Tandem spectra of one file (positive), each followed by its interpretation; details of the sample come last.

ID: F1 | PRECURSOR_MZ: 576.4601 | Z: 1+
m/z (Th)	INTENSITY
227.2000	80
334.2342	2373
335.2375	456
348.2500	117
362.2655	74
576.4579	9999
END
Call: Likely NAGly 15:0/16:0, CCCCCCCCCCCCCCC(=O)OC(CCCCCCCC)CCCCCCC(=O)NCC(=O)O or a close isomer (C33H63NO5, [M+Na]+). It comes off at 788 s.
Possible structures for C33H63NO5 [M+Na]+ (probability): 0.29 Topostin B-553, CCCCCCCCCCCCCC(CC(=O)NCC(=O)O)OC(=O)CCCCCCCCCCCC(C)C; 0.26 NAGly 15:0/16:0, CCCCCCCCCCCCCCC(=O)OC(CCCCCCCC)CCCCCCC(=O)NCC(=O)O; 0.08 CC(C)CCCCCCCCCCCC(=O)OC(CCCCCCCCCCC(C)C)CC(=O)NCC(=O)O; 0.05 CC(C)CCCCCCCCCCCC(CC(=O)NCC(=O)O)OC(=O)CCCCCCCCCCC(C)C; 0.32 none of these
Assigned peaks: 576.4579 C33H63NNaO5+ precursor; 348.2500 C19H35NNaO3+; 334.2342 C18H33NNaO3+

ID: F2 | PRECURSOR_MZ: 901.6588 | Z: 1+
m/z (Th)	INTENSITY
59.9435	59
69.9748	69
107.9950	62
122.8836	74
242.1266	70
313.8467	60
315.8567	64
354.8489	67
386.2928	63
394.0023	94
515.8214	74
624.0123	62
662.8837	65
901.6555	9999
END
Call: Tentative composition C48H94NaO13+. Another ion of the same compound would help confirm this. It comes off at 802 s.

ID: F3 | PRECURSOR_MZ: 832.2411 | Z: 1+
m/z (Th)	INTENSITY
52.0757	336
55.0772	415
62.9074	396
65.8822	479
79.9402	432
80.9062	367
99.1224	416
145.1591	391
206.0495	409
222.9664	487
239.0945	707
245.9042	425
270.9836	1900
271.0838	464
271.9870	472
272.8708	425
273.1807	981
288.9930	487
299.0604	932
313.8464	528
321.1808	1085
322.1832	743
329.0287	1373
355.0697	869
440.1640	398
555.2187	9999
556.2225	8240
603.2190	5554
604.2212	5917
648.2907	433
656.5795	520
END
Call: Reads as siloxane background ion. This scan alone may not settle the call. It comes off at 813 s.

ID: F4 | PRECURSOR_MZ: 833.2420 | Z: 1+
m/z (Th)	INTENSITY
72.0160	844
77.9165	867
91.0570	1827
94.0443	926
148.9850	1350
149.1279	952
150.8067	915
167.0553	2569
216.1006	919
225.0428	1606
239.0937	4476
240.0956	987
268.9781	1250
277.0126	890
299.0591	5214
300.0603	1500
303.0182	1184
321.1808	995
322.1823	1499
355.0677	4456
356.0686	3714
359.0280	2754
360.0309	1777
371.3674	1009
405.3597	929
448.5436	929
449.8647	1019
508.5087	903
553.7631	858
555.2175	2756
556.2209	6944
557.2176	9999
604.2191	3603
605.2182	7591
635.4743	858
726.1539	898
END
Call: Reads as siloxane background ion. This scan alone may not settle the call. It comes off at 815 s.

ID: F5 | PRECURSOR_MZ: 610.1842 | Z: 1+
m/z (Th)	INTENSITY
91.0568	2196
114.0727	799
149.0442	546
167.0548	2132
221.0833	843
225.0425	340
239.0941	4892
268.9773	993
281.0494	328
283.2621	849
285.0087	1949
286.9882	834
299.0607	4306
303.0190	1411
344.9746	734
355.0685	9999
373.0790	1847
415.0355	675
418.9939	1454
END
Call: Reads as siloxane background ion. It comes off at 822 s.

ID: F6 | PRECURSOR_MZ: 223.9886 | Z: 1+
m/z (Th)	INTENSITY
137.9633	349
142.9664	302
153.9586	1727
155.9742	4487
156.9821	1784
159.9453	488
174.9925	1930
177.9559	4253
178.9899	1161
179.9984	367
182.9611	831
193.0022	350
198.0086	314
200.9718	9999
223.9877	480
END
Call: Reads as inorganic or metal-containing ion. It comes off at 839 s.

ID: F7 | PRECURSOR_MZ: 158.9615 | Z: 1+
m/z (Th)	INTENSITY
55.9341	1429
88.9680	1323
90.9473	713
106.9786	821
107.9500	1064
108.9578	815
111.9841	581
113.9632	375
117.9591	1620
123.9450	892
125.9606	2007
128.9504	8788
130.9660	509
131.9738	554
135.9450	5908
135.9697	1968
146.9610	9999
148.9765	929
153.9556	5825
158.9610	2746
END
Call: Reads as inorganic or metal-containing ion. It comes off at 841 s.

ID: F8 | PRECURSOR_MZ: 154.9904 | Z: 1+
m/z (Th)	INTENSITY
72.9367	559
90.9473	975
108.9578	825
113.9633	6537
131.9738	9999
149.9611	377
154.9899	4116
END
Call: Reads as inorganic or metal-containing ion. It comes off at 844 s.

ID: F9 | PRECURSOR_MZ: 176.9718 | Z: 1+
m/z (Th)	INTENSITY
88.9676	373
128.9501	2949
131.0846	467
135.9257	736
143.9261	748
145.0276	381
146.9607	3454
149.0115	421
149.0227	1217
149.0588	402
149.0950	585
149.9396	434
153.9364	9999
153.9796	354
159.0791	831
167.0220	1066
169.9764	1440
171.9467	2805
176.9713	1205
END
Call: Reads as inorganic or metal-containing ion. It comes off at 848 s.

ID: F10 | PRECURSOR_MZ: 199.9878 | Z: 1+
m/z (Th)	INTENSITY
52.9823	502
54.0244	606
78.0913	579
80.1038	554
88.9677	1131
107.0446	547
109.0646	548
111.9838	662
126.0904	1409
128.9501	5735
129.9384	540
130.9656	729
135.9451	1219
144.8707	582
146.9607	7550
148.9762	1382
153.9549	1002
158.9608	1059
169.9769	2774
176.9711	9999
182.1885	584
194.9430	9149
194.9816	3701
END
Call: Reads as inorganic or metal-containing ion. It comes off at 848 s.

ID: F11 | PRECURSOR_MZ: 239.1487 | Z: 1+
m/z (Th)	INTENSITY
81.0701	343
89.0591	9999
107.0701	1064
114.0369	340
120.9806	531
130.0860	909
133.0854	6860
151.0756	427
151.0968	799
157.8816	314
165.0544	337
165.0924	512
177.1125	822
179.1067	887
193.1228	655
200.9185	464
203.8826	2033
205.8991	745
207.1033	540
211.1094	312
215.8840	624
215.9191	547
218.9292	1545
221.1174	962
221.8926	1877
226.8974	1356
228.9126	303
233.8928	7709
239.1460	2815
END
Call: Likely pentaethylene glycol, OCCOCCOCCOCCOCCO (C10H22O6, [M+H]+). It comes off at 850 s.
Possible structures for C10H22O6 [M+H]+ (probability): 0.78 pentaethylene glycol, OCCOCCOCCOCCOCCO; 0.22 none of these
Assigned peaks: 239.1460 C10H23O6+ precursor; 177.1125 C8H17O4+ (loss of C2H6O2); 151.0968 C6H15O4+ (loss of C4H8O2); 151.0756 C9H11O2+ (loss of CH12O4); 107.0701 C4H11O3+ (loss of C6H12O3); 89.0591 C4H9O2+ (loss of C6H14O4)

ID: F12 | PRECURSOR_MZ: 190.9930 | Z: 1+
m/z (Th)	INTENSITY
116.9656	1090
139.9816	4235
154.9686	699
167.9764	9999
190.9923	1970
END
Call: Reads as inorganic or metal-containing ion. It comes off at 851 s.

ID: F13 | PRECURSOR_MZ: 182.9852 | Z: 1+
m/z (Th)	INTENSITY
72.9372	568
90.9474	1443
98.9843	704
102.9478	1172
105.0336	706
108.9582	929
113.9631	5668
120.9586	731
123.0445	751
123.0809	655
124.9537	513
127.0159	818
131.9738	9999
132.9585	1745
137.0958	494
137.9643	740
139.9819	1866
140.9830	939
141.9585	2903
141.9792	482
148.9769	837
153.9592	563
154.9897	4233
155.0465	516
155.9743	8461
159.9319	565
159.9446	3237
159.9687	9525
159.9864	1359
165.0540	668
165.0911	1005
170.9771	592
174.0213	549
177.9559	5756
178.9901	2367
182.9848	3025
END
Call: Reads as inorganic or metal-containing ion. It comes off at 852 s.

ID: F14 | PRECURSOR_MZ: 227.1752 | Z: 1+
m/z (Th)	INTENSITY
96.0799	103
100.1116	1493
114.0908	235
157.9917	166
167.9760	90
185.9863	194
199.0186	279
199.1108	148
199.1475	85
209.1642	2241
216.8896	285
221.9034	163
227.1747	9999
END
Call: Ion formula C12H23N2O2+; adduct and structure open. This scan alone may not settle the call. It comes off at 854 s.
Possible structures for C12H22N2O2 [M+H]+ (probability): 0.12 1,8-diazacyclotetradeca-7,14-diene-7,14-diol, OC1=NCCCCCC(O)=NCCCCC1; 0.88 none of these
Assigned peaks: 227.1747 C12H23N2O2+ precursor; 209.1642 C12H21N2O+ (loss of H2O); 114.0908 C6H12NO+ (loss of C6H11NO); 100.1116 C6H14N+ (loss of C6H9NO2); 96.0799 C6H10N+ (loss of C6H13NO2)

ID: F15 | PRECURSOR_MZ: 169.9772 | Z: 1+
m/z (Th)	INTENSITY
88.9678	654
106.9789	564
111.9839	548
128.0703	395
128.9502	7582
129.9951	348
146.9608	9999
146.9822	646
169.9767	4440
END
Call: Reads as inorganic or metal-containing ion. It comes off at 857 s.

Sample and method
Source given for the study: environmental samples
Mass spectrometer: LTQ Orbitrap Elite
Study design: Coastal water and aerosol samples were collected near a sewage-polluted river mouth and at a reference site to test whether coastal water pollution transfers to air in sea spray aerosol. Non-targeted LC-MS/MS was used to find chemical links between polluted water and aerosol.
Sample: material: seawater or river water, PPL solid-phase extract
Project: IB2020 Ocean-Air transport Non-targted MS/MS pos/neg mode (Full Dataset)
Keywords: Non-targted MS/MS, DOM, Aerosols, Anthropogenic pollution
